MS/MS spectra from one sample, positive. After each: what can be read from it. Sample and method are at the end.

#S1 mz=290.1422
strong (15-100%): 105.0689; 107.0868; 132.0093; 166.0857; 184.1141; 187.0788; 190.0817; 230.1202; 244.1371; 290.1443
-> Losses from the precursor: CH2O2 to 244.1371, C2H4O2 to 230.1202. By mass alone: 105.0689 C8H9+. No confident formula. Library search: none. tR 4.7 min.

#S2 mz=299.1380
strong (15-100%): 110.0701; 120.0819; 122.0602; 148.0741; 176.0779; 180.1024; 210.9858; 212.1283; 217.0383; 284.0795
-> By mass alone: 122.0602 C7H8NO+, 110.0701 C5H8N3+. No confident formula. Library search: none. tR 4.9 min.

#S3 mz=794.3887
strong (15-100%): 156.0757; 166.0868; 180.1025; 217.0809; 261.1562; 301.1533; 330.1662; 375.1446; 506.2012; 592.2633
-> By mass alone: 156.0757 C6H10N3O2+. No confident formula. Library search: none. tR 4.9 min.

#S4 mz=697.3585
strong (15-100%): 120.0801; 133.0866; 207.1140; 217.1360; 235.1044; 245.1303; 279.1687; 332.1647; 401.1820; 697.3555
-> By mass alone: 120.0801 C8H10N+. No confident formula. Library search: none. tR 5.0 min.

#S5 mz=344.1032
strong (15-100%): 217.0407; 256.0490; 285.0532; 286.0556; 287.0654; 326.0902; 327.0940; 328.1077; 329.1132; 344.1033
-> No confident formula. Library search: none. tR 5.1 min.

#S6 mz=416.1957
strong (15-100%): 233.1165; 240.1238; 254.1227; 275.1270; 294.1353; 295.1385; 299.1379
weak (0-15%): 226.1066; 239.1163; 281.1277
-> No confident formula. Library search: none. tR 5.1 min.

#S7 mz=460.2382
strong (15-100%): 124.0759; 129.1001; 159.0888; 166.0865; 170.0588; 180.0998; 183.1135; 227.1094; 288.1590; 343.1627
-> By mass alone: 166.0865 C9H12NO2+, 124.0759 C7H10NO+. No confident formula. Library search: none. tR 5.2 min.

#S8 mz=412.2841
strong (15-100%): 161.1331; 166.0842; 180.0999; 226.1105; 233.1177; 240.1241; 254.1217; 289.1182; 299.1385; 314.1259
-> Tentative composition C26H38NO3+. Much of the strong signal is not assigned to this ion. tR 5.2 min.

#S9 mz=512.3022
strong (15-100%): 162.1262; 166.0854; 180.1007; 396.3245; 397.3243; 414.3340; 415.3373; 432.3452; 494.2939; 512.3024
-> Tentative composition C27H46NO6S+. tR 5.3 min.
Peaks: m/z 512.3024 C27H46NO6S+ precursor; m/z 494.2939 C27H44NO5S+ loss of H2O; m/z 432.3452 C27H46NO3+ loss of SO3; m/z 414.3340 C27H44NO2+ loss of H2O4S; m/z 180.1007 C10H14NO2+; m/z 166.0854 C9H12NO2+; m/z 162.1262 C11H16N+

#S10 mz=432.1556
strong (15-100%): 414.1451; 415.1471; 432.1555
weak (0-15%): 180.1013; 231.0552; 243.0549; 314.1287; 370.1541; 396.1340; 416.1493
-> Tentatively O=C(O)CCC(=O)N1CCN(c2cc3c(cc2F)c(=O)c(C(=O)O)cn3C2CC2)CC1 (C21H22FN3O6, [M+H]+). Likely class: Quinolines and derivatives. tR 5.3 min.
Peaks: m/z 432.1555 C21H23FN3O6+ precursor; m/z 414.1451 C21H21FN3O5+ loss of H2O; m/z 396.1340 C21H19FN3O4+ loss of 2 H2O; m/z 370.1541 C20H21FN3O3+ loss of CH2O3; m/z 243.0549 C13H8FN2O2+; m/z 180.1013 C10H14NO2+
Candidates for C21H22FN3O6 [M+H]+, with the chance of each: O=C(O)CCC(=O)N1CCN(c2cc3c(cc2F)c(=O)c(C(=O)O)cn3C2CC2)CC1: 0.67; none of these: 0.33

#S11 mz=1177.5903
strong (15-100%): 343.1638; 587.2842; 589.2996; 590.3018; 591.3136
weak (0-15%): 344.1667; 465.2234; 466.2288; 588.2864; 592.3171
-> Composition C66H81N8O12+; not identified further. Another ion of the same compound would help confirm this. Much of the strong signal is not assigned to this ion. tR 5.4 min.

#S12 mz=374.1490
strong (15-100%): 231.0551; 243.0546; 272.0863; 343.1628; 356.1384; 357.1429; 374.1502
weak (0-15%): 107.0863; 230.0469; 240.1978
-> Losses from the precursor: H2O to 356.1384. No confident formula. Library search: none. tR 5.5 min.

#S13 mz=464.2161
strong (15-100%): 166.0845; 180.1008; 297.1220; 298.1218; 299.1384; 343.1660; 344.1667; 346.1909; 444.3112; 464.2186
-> No confident formula. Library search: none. tR 5.6 min.

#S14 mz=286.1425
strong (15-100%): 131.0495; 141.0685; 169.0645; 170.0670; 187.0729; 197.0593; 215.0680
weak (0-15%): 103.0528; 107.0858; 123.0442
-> Tentative composition C17H20NO3+. tR 5.8 min.
Peaks: m/z 197.0593 C13H9O2+ loss of C4H11NO; m/z 169.0645 C12H9O+; m/z 141.0685 C11H9+; m/z 131.0495 C9H7O+; m/z 123.0442 C7H7O2+; m/z 107.0858 C8H11+

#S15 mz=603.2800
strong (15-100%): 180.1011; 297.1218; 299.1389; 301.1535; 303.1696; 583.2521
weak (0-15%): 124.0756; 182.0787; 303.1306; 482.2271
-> Likely formula C33H38N4O7 ([M+H]+, ion C33H39N4O7+). tR 6.0 min.
Peaks: m/z 482.2271 C26H32N3O6+; m/z 303.1696 C17H23N2O3+; m/z 303.1306 C13H21NO7+•; m/z 301.1535 C17H21N2O3+; m/z 299.1389 C17H19N2O3+; m/z 297.1218 C17H17N2O3+; m/z 180.1011 C10H14NO2+; m/z 124.0756 C7H10NO+

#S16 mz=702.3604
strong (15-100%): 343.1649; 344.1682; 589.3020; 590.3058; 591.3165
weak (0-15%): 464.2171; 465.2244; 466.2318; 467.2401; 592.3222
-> No confident formula. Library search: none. tR 6.2 min.

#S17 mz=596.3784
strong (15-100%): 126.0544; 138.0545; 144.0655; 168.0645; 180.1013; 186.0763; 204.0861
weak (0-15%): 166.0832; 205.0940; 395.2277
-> Tentatively CC(=O)NC1C(OC2CC3C4CCC(C(C)CCC(=O)O)C4(C)CCC3C3(C)CCC(O)CC23)OC(CO)C(O)C1O or a related isomer (C32H53NO9, [M+H]+). Likely class: Steroids and steroid derivatives. tR 6.2 min.
Peaks: m/z 395.2277 C18H35O9+; m/z 204.0861 C8H14NO5+; m/z 186.0763 C8H12NO4+; m/z 180.1013 C10H14NO2+; m/z 168.0645 C8H10NO3+; m/z 144.0655 C6H10NO3+; m/z 138.0545 C7H8NO2+; m/z 126.0544 C6H8NO2+
Candidates for C32H53NO9 [M+H]+, with the chance of each: CC(=O)NC1C(OC2CC3C4CCC(C(C)CCC(=O)O)C4(C)CCC3C3(C)CCC(O)CC23)OC(CO)C(O)C1O: 0.10; CC(=O)NC1C(OC2CCC3(C)C(C2)CC(O)C2C3CCC3(C)C(C(C)CCC(=O)O)CCC23)OC(CO)C(O)C1O: 0.08; CC(=O)NC1C(OC2CC3CC(O)CCC3(C)C3CCC4(C)C(C(C)CCC(=O)O)CCC4C23)OC(CO)C(O)C1O: 0.05; CC(=O)NC1C(OC2CCC3(C)C(CCC4C3CC(O)C3(C)C(C(C)CCC(=O)O)CCC43)C2)OC(CO)C(O)C1O: 0.05; CC(=O)NC1C(OC2CCC3(C)C(C2)C(O)CC2C4CCC(C(C)CCC(=O)O)C4(C)CCC23)OC(CO)C(O)C1O: 0.04; none of these: 0.68

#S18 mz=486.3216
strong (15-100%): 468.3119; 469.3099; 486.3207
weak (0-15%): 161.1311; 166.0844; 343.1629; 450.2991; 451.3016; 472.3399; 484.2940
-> Tentative composition C29H44NO5+. tR 6.3 min.

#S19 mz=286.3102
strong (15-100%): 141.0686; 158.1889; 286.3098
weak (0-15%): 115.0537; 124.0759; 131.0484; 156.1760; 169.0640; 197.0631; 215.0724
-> No confident formula. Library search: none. tR 6.3 min.

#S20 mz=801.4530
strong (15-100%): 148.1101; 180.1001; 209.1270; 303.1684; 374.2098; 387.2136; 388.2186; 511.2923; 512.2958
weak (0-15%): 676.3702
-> No confident formula. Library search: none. tR 6.5 min.

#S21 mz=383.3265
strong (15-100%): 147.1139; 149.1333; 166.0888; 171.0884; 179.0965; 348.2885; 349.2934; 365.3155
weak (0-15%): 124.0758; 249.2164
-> Tentative composition C22H43N2O3+. tR 6.6 min.

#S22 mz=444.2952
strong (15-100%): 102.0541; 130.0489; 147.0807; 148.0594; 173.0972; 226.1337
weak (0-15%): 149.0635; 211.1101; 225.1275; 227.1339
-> Likely 2-(17-carboxyheptadecanoylamino)pentanedioic acid, O=C(O)CCCCCCCCCCCCCCCCC(=O)NC(CCC(=O)O)C(=O)O or a close isomer (C23H41NO7, [M+H]+). tR 6.8 min.
Peaks: m/z 226.1337 C16H18O+•; m/z 225.1275 C16H17O+; m/z 211.1101 C15H15O+; m/z 148.0594 C5H10NO4+; m/z 147.0807 C10H11O+; m/z 130.0489 C5H8NO3+; m/z 102.0541 C4H8NO2+
Candidates for C23H41NO7 [M+H]+, with the chance of each: 2-(17-carboxyheptadecanoylamino)pentanedioic acid, O=C(O)CCCCCCCCCCCCCCCCC(=O)NC(CCC(=O)O)C(=O)O: 0.70; CC(C)(C)OC(=O)CCCCCCCCCCCCC(=O)NC(CCC(=O)O)C(=O)O: 0.09; none of these: 0.21

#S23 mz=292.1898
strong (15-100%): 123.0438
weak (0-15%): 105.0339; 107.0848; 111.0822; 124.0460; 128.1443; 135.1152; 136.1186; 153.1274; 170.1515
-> Tentative formulas, best first: C17H26NO3+ (35% of fragment height). If right, neutral C17H25NO3, [M+H]+. Under C17H26NO3+: fragments: 153.1274 C10H17O+, 123.0438 C7H7O2+, 107.0848 C8H11+. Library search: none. tR 7.1 min.

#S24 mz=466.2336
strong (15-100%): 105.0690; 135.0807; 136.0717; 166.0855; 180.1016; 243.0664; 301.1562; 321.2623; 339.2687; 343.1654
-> By mass alone: 135.0807 C9H11O+, 105.0690 C8H9+. No confident formula. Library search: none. tR 7.5 min.

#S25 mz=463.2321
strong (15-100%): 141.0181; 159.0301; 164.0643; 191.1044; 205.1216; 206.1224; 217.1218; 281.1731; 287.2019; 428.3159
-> Composition C25H35O8+; not identified further. This scan alone may not settle the call. tR 7.6 min.

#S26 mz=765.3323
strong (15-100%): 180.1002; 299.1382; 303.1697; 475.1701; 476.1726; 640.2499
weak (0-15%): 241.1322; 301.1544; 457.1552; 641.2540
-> Likely formula C39H48N4O12 ([M+H]+, ion C39H49N4O12+). Likely class: Tetrapyrroles and derivatives. tR 7.6 min.
Peaks: m/z 641.2540 C34H41O12+; m/z 475.1701 C23H27N2O9+; m/z 457.1552 C18H25N4O10+; m/z 303.1697 C17H23N2O3+; m/z 301.1544 C17H21N2O3+; m/z 299.1382 C17H19N2O3+; m/z 241.1322 C15H17N2O+; m/z 180.1002 C8H12N4O+•

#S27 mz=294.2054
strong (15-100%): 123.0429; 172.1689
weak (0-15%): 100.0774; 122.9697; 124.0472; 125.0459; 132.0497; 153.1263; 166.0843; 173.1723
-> Tentative formulas, best first: C17H28NO3+ (42% of fragment height). If right, neutral C17H27NO3, [M+H]+. Under C17H28NO3+: fragments: 172.1689 C10H22NO+, 153.1263 C10H17O+, 123.0429 C7H7O2+. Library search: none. tR 7.6 min.

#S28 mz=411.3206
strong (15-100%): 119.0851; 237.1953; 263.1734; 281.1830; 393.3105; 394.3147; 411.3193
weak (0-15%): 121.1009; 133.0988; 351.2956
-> Tentative composition C23H43N2O4+. tR 8.1 min.

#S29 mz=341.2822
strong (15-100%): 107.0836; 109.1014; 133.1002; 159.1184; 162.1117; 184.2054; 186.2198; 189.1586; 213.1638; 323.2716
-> Losses from the precursor: H2O to 323.2716. By mass alone: 133.1002 C10H13+, 109.1014 C8H13+. No confident formula. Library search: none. tR 8.1 min.

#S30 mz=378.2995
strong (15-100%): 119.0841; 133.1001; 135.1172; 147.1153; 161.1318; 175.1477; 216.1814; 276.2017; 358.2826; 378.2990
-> Tentative composition C23H40NO3+. Much of the strong signal is not assigned to this ion. tR 8.4 min.

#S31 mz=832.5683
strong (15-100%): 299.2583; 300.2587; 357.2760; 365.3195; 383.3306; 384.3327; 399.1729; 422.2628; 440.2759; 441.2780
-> Tentative composition C44H83NO11P+. tR 8.5 min.
Peaks: m/z 422.2628 C24H38O6+•; m/z 383.3306 C27H43O+; m/z 365.3195 C27H41+; m/z 357.2760 C24H37O2+; m/z 299.2583 C18H35O3+

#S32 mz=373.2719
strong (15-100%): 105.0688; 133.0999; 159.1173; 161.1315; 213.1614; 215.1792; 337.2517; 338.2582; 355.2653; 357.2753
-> Tentative composition C24H37O3+. Likely class: Steroids and steroid derivatives. tR 8.5 min.
Peaks: m/z 338.2582 C24H34O+•; m/z 337.2517 C24H33O+ loss of 2 H2O; m/z 215.1792 C16H23+; m/z 161.1315 C12H17+; m/z 159.1173 C12H15+; m/z 133.0999 C10H13+; m/z 105.0688 C8H9+

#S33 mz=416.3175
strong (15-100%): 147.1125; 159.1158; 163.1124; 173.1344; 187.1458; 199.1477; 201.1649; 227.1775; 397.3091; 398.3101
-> Tentative composition C26H42NO3+. This scan alone may not settle the call. Much of the strong signal is not assigned to this ion. tR 8.6 min.

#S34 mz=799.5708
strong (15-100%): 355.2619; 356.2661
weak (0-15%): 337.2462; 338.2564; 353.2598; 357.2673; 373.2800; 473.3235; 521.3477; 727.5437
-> Tentative composition C48H79O9+. Another ion of the same compound would help confirm this. tR 8.7 min.
Peaks: m/z 521.3477 C30H49O7+; m/z 473.3235 C29H45O5+; m/z 355.2619 C24H35O2+

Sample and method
Listed for the study as a whole: Homo sapiens, Rattus norvegicus
MS platform: maXis
Preparation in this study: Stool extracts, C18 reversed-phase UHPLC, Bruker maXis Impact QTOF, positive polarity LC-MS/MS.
Material: stool
Method: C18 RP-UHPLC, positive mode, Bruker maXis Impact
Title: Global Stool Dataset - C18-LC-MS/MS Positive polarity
